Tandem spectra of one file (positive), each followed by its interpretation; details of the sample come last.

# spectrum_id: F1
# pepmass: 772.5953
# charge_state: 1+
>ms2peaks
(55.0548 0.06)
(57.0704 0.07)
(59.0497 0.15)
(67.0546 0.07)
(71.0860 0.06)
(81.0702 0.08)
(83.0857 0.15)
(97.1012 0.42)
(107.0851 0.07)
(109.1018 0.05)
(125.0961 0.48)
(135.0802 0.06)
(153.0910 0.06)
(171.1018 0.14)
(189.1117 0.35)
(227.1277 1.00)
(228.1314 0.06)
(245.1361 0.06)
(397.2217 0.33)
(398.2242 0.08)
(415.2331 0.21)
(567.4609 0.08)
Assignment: Best ion formula, uncertain: C43H82NO10+. Retention 380 s.
Fragment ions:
- 567.4609: C34H63O6+
- 415.2331: C21H35O8+
- 397.2217: C21H33O7+
- 227.1277: C12H19O4+
- 189.1117: C9H17O4+
- 171.1018: C9H15O3+
- 153.0910: C9H13O2+
- 135.0802: C9H11O+
- 109.1018: C8H13+
- 107.0851: C8H11+
- 97.1012: C7H13+
- 83.0857: C6H11+
- 81.0702: C6H9+
- 71.0860: C5H11+
- 67.0546: C5H7+
- 59.0497: C3H7O+
- 57.0704: C4H9+
- 55.0548: C4H7+

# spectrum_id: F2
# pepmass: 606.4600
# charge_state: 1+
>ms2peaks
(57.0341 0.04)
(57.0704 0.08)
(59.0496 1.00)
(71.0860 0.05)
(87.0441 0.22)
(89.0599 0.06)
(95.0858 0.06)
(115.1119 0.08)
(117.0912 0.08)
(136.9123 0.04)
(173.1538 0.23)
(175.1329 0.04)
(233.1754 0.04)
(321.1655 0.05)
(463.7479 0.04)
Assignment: Low-mass fragments fit 95.0858 C7H11+, 89.0599 C4H9O2+, 87.0441 C4H7O2+, 71.0860 C5H11+, 59.0496 C3H7O+, 57.0704 C4H9+. Candidate ion formulas, none certain: C32H64NO9+, score 0.10. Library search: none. Retention 359 s.

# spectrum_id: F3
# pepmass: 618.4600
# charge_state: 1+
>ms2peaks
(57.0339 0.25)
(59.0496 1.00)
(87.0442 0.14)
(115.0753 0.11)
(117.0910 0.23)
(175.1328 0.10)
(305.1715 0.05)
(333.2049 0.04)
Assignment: Low-mass fragments fit 87.0442 C4H7O2+, 59.0496 C3H7O+, 57.0339 C3H5O+. No formula scored well. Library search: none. Retention 412 s.

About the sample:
Species: Homo sapiens
Instrument: Q Exactive
Extract: ethanol-water (9:1)
Material: arm skin swab
Time: day 6
Method: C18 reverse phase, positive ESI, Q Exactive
Tags: SEED, untargeted metabolomics, fecal
MassIVE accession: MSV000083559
